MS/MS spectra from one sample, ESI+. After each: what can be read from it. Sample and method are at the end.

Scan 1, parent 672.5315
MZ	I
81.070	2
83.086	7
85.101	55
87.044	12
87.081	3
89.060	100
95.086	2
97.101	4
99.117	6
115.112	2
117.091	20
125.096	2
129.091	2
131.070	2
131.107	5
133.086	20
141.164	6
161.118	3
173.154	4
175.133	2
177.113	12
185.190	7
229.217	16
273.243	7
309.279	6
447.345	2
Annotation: Fragments with one fitting formula: 141.164 C10H21+, 133.086 C6H13O3+, 131.107 C7H15O2+, 117.091 C6H13O2+, 99.117 C7H15+, 89.060 C4H9O2+, 87.044 C4H7O2+, 85.101 C6H13+, 83.086 C6H11+. Often a marker: 133.086 (polyethylene glycol unit), 89.060 (polyethylene glycol unit); isomers are possible. Eluted at 6.8 min.

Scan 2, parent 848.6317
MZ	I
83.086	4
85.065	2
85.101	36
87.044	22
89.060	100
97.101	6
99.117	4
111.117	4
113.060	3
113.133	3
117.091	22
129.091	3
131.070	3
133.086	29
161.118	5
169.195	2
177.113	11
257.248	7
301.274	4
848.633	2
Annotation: Ion C42H90NO15+, likely [M+NH4]+ of C42H86O15; structure open. Likely class: Organooxygen compounds. (p = 0.78). Eluted at 6.8 min.
Ranked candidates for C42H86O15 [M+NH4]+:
0.47 CCCCCCCCCCCCCCOCCOCCOCCOCCOCCOCCOCCOCCOCCOCCOCCOCCOCCOCCO
0.53 not listed
Peak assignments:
848.633 C42H90NO15+ (precursor)
257.248 C16H33O2+
177.113 C8H17O4+
161.118 C8H17O3+
133.086 C6H13O3+
117.091 C6H13O2+
111.117 C8H15+
97.101 C7H13+
89.060 C4H9O2+
87.044 C4H7O2+
85.101 C6H13+

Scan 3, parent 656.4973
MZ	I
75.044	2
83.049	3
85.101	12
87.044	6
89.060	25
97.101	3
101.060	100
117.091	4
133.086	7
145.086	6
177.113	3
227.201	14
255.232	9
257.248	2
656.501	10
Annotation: Tentative composition C33H70NO11+. The call may need more than this one scan. (p = 0.51). Eluted at 6.9 min.
Peak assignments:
656.501 C33H70NO11+ (precursor)
255.232 C16H31O2+
227.201 C14H27O2+
145.086 C7H13O3+
133.086 C6H13O3+
101.060 C5H9O2+
89.060 C4H9O2+
87.044 C4H7O2+
85.101 C6H13+

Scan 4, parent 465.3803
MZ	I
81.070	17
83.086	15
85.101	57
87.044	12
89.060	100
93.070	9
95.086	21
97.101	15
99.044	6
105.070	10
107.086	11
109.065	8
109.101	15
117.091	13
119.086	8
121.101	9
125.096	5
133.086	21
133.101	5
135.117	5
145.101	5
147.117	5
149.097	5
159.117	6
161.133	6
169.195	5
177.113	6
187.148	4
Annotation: [M+H]+ of C25H52O7; a weak lead is CCCCCCCCCCCCCOCCOCCOCCOCCOCCOCCO or something close to it. Likely class: Organooxygen compounds. (p = 0.51). Eluted at 6.9 min.
Ranked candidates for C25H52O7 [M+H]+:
0.09 CCCCCCCCCCOCC(C)OCC(C)OCC(C)OCCOCCOCCO (in silico)
0.08 CCCCCCCCCCOCCOCCOCCOCCOCCOCCOC(C)C
0.07 CCCCCCCCCCCCCOCCOCCOCCOCCOCCOCCO
0.03 CCCCCCCCCCCOCC(C)OCC(C)OCCOCCOCCOCCO (in silico)
0.73 not listed
Peak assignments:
187.148 C14H19+
169.195 C12H25+
161.133 C12H17+
159.117 C12H15+
149.097 C10H13O+
147.117 C11H15+
145.101 C11H13+
135.117 C10H15+
133.101 C10H13+
125.096 C8H13O+
121.101 C9H13+
119.086 C9H11+
117.091 C6H13O2+
109.101 C8H13+
109.065 C7H9O+
107.086 C8H11+
105.070 C8H9+
99.044 C5H7O2+
97.101 C7H13+
95.086 C7H11+
93.070 C7H9+
87.044 C4H7O2+
85.101 C6H13+
83.086 C6H11+
81.070 C6H9+

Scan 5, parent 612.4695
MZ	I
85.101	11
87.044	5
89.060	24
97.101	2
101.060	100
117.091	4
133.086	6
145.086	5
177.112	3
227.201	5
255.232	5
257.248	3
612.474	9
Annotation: Fragments with one fitting formula: 145.086 C7H13O3+, 133.086 C6H13O3+, 101.060 C5H9O2+, 89.060 C4H9O2+, 87.044 C4H7O2+, 85.101 C6H13+. Often a marker: 89.060 (polyethylene glycol unit); isomers are possible. Tentative formulas, best first: C31H66NO10+, score 0.42. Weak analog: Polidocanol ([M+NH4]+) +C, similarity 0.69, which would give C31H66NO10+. Eluted at 6.9 min.

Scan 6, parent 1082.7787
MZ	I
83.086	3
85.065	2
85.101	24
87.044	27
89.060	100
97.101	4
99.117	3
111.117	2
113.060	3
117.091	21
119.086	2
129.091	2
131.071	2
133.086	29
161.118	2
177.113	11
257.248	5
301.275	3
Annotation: Ion C53H112NO20+, likely [M+NH4]+ of C53H108O20; structure open. (p = 0.71). Eluted at 6.9 min.
Ranked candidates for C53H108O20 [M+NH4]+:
0.23 CCCCCCCCCCCCCCCOCCOCCOCCOCCOCCOCCOCCOCCOCCOCCOCCOCCOCCOCCOCCOCCOCCOCCOCCO
0.03 CCCCCCCCCCCCCOCC(C)OCC(C)OCCOCCOCCOCCOCCOCCOCCOCCOCCOCCOCCOCCOCCOCCOCCOCCOCCO (in silico)
0.03 CCCCCCCCCCCCOCCOCCOCCOCCOCCOCCOCCOCCOCCOCCOCCOCCOCCOCCOCCOCCOCCOCCOCCOC(C)C (in silico)
0.71 not listed
Peak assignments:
257.248 C16H33O2+
177.113 C8H17O4+
133.086 C6H13O3+
117.091 C6H13O2+
89.060 C4H9O2+
87.044 C4H7O2+
85.101 C6H13+

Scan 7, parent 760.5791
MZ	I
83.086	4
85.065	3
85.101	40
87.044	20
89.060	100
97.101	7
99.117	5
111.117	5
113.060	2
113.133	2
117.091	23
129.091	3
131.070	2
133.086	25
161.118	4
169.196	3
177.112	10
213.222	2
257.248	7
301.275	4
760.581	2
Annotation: [M+NH4]+ of C38H78O13; a weak lead is CCCCCCCCCCCCCCOCCOCCOCCOCCOCCOCCOCCOCCOCCOCCOCCOCCO or something close to it. Likely class: Organooxygen compounds. (p = 0.52). Eluted at 6.9 min.
Peak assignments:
760.581 C38H82NO13+ (precursor)
257.248 C16H33O2+
177.112 C8H17O4+
133.086 C6H13O3+
117.091 C6H13O2+
111.117 C8H15+
99.117 C7H15+
97.101 C7H13+
89.060 C4H9O2+
87.044 C4H7O2+
85.101 C6H13+
83.086 C6H11+

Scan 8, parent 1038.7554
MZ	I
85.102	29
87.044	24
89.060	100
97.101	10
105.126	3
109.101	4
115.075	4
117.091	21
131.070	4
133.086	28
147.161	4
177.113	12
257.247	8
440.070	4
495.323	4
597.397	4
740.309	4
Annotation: Tentative composition C51H108NO19+. (p = 0.58). Eluted at 6.9 min.
Ranked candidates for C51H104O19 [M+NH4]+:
0.19 CCCCCCCCCCCCCCCOCCOCCOCCOCCOCCOCCOCCOCCOCCOCCOCCOCCOCCOCCOCCOCCOCCOCCO
0.03 CCCCCCCCCCCCCOCC(C)OCC(C)OCCOCCOCCOCCOCCOCCOCCOCCOCCOCCOCCOCCOCCOCCOCCOCCO (in silico)
0.03 CCCCCCCCCCCCCOCCOCCOCCOCCOCCOCCOCCOCCOCCOCCOCCOCCOCCOCCOCCOCCOCCOCCOCC (in silico)
0.75 not listed
Peak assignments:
257.247 C16H33O2+
177.113 C8H17O4+
133.086 C6H13O3+
131.070 C6H11O3+
117.091 C6H13O2+
97.101 C7H13+
89.060 C4H9O2+
87.044 C4H7O2+
85.102 C6H13+

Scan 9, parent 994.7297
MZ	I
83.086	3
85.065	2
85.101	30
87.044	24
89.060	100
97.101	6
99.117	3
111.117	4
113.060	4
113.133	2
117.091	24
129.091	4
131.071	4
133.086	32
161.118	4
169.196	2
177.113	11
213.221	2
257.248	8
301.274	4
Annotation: Ion C49H104NO18+, likely [M+NH4]+ of C49H100O18; structure open. (p = 0.82). Eluted at 7.0 min.
Ranked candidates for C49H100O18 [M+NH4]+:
0.44 CCCCCCCCCCCCCCCOCCOCCOCCOCCOCCOCCOCCOCCOCCOCCOCCOCCOCCOCCOCCOCCOCCO
0.56 not listed
Peak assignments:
257.248 C16H33O2+
177.113 C8H17O4+
161.118 C8H17O3+
133.086 C6H13O3+
117.091 C6H13O2+
97.101 C7H13+
89.060 C4H9O2+
87.044 C4H7O2+
85.101 C6H13+

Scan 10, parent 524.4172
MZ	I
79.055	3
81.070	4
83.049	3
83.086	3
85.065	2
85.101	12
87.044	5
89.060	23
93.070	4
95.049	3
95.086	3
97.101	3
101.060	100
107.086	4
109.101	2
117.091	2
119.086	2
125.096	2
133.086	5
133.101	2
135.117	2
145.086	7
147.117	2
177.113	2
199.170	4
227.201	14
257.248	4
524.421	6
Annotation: Tentative composition C27H58NO8+. (p = 0.51). Eluted at 7.0 min.
Peak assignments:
524.421 C27H58NO8+ (precursor)
227.201 C14H27O2+
145.086 C7H13O3+
101.060 C5H9O2+
87.044 C4H7O2+
85.101 C6H13+

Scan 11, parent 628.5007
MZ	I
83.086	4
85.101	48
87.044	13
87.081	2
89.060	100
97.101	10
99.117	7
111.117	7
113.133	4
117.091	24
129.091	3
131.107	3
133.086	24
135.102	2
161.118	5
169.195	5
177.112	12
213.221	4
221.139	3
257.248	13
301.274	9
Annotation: [M+NH4]+ of C32H66O10; a weak lead is CCCCCCCCCCCCCCOCCOCCOCCOCCOCCOCCOCCOCCOCCO or something close to it. Likely class: Organooxygen compounds. (p = 0.52). Eluted at 7.0 min.
Peak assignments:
301.274 C18H37O3+
257.248 C16H33O2+
213.221 C14H29O+
177.112 C8H17O4+
169.195 C12H25+
161.118 C8H17O3+
133.086 C6H13O3+
117.091 C6H13O2+
113.133 C8H17+
111.117 C8H15+
99.117 C7H15+
97.101 C7H13+
89.060 C4H9O2+
87.044 C4H7O2+
85.101 C6H13+
83.086 C6H11+

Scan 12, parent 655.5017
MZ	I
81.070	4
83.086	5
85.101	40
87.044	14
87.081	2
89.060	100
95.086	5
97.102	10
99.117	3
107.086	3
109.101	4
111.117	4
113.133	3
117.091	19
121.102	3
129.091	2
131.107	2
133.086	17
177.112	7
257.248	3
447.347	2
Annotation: Tentative composition C34H71O11+. This ion alone may not settle the call. (p = 0.64). Eluted at 7.0 min.
Peak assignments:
177.112 C8H17O4+
133.086 C6H13O3+
117.091 C6H13O2+
111.117 C8H15+
97.102 C7H13+
95.086 C7H11+
89.060 C4H9O2+
87.044 C4H7O2+
85.101 C6H13+
83.086 C6H11+

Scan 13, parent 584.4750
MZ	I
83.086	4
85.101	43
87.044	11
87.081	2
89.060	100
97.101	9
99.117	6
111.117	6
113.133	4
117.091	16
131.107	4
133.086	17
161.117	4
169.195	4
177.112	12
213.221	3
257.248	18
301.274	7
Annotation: [M+NH4]+ of C30H62O9; a weak lead is CCCCCCCCOCCOCCOCCOCCOCCOCCOCCOCCOCCCCCC or something close to it. Likely class: Organooxygen compounds. (p = 0.52). Eluted at 7.0 min.
Peak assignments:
301.274 C18H37O3+
257.248 C16H33O2+
177.112 C8H17O4+
169.195 C12H25+
161.117 C8H17O3+
133.086 C6H13O3+
131.107 C7H15O2+
117.091 C6H13O2+
111.117 C8H15+
99.117 C7H15+
97.101 C7H13+
89.060 C4H9O2+
87.044 C4H7O2+
85.101 C6H13+

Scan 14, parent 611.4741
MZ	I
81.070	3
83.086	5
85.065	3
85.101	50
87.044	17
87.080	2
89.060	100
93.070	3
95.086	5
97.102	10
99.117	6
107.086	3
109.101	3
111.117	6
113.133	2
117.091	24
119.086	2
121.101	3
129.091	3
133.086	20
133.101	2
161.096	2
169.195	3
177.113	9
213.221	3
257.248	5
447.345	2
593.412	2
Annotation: Tentative composition C32H67O10+. This ion alone may not settle the call. (p = 0.57). Eluted at 7.0 min.
Peak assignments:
257.248 C16H33O2+
177.113 C8H17O4+
133.086 C6H13O3+
117.091 C6H13O2+
111.117 C8H15+
99.117 C7H15+
97.102 C7H13+
95.086 C7H11+
89.060 C4H9O2+
87.044 C4H7O2+
85.101 C6H13+
83.086 C6H11+

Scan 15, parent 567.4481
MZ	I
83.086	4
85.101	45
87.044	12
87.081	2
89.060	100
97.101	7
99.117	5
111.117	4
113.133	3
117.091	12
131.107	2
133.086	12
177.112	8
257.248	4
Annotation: Ion C30H63O9+, likely [M+H]+ of C30H62O9; structure open. Likely class: Organooxygen compounds. (p = 0.97). Eluted at 7.0 min.
Ranked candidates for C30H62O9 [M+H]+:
0.24 CCCCCCCCCCCCCCOCCOCCOCCOCCOCCOCCOCCOCCO
0.17 CCCCCCCCCCCCOCCOCCOCCOCCOCCOCCOCCOCCOCC
0.06 CCCCCCCCCCCCOCC(C)OCC(C)OCCOCCOCCOCCOCCOCCO
0.53 not listed
Peak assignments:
257.248 C16H33O2+
177.112 C8H17O4+
133.086 C6H13O3+
117.091 C6H13O2+
111.117 C8H15+
99.117 C7H15+
97.101 C7H13+
89.060 C4H9O2+
87.044 C4H7O2+
85.101 C6H13+
83.086 C6H11+

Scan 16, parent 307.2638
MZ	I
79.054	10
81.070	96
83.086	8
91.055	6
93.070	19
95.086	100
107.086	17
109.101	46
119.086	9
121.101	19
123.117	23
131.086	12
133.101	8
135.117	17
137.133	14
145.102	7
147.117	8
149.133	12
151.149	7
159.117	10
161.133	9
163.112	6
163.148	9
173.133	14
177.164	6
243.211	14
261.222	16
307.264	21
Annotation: Ion C20H35O2+, likely [M+H]+ of C20H34O2; structure open. Likely class: Fatty Acyls. (p = 0.97). Eluted at 7.1 min.
Peak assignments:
307.264 C20H35O2+ (precursor)
261.222 C18H29O+ loss of C2H6O
243.211 C18H27+ loss of C2H8O2
177.164 C13H21+
163.148 C12H19+
163.112 C11H15O+
161.133 C12H17+
159.117 C12H15+
151.149 C11H19+
149.133 C11H17+
147.117 C11H15+
145.102 C11H13+
137.133 C10H17+
135.117 C10H15+
133.101 C10H13+
131.086 C10H11+
123.117 C9H15+
121.101 C9H13+
119.086 C9H11+
109.101 C8H13+
107.086 C8H11+
95.086 C7H11+
93.070 C7H9+
91.055 C7H7+
83.086 C6H11+
81.070 C6H9+
79.054 C6H7+

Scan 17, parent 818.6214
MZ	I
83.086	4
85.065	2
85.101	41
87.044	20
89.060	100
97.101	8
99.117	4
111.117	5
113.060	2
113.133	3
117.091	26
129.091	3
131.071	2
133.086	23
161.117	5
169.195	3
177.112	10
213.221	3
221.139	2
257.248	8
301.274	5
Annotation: Ion C41H88NO14+, likely [M+NH4]+ of C41H84O14; structure open. (p = 0.82). Eluted at 7.1 min.
Ranked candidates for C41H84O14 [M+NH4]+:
0.50 CCCCCCCCCCCCCCCOCCOCCOCCOCCOCCOCCOCCOCCOCCOCCOCCOCCOCCO
0.50 not listed
Peak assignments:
301.274 C18H37O3+
257.248 C16H33O2+
177.112 C8H17O4+
161.117 C8H17O3+
133.086 C6H13O3+
117.091 C6H13O2+
111.117 C8H15+
99.117 C7H15+
97.101 C7H13+
89.060 C4H9O2+
87.044 C4H7O2+
85.101 C6H13+
83.086 C6H11+

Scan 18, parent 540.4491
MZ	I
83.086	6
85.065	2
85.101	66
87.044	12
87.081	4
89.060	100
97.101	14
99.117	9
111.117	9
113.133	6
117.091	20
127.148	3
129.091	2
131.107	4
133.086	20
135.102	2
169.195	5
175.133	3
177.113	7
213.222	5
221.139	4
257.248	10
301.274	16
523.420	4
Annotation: [M+NH4]+ of C28H58O8; a weak lead is CCCCCCCCCCCCCCOCCOCCOCCOCCOCCOCCOCCO or something close to it. Likely class: Organooxygen compounds. (p = 0.52). Eluted at 7.1 min.
Ranked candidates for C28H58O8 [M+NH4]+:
0.16 CCCCCCCCCCCCCCOCCOCCOCCOCCOCCOCCOCCO
0.06 CCCCCCCCCCCCOCC(C)OCC(C)OCCOCCOCCOCCOCCO
0.78 not listed
Peak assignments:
257.248 C16H33O2+
213.222 C14H29O+
169.195 C12H25+
131.107 C7H15O2+
117.091 C6H13O2+
113.133 C8H17+
111.117 C8H15+
99.117 C7H15+
97.101 C7H13+
87.081 C5H11O+
87.044 C4H7O2+
85.101 C6H13+
83.086 C6H11+

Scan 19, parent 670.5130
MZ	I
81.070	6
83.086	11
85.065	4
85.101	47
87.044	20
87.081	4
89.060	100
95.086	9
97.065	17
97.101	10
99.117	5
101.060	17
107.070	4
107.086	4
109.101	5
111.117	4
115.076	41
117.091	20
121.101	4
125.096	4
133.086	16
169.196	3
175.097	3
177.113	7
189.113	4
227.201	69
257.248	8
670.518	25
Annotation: Ion C34H72NO11+, likely [M+NH4]+ of C34H68O11; structure open. (p = 0.81). Eluted at 7.1 min.
Ranked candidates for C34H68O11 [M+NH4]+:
0.22 C=COCCOCCOCCOCCOCCOCCOCCOCCOCCOCCOCCCCCCCCCCCC
0.03 CCCCCCCCCCCCOCCOCCOCCOCCOCCOCCOCCOCCOCC1COC(C)(C)O1 (in silico)
0.75 not listed
Peak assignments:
670.518 C34H72NO11+ (precursor)
257.248 C16H33O2+
227.201 C14H27O2+
177.113 C8H17O4+
133.086 C6H13O3+
125.096 C8H13O+
121.101 C9H13+
117.091 C6H13O2+
115.076 C6H11O2+
111.117 C8H15+
109.101 C8H13+
107.086 C8H11+
101.060 C5H9O2+
99.117 C7H15+
97.101 C7H13+
97.065 C6H9O+
95.086 C7H11+
89.060 C4H9O2+
87.044 C4H7O2+
85.101 C6H13+
85.065 C5H9O+
83.086 C6H11+
81.070 C6H9+

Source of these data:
Study organism: Homo sapiens
Mass spectrometer: Q Exactive
Study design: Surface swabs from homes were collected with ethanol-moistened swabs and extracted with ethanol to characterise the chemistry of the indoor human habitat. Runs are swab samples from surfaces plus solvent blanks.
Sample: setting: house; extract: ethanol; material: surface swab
Data set: Homechem LCMS data
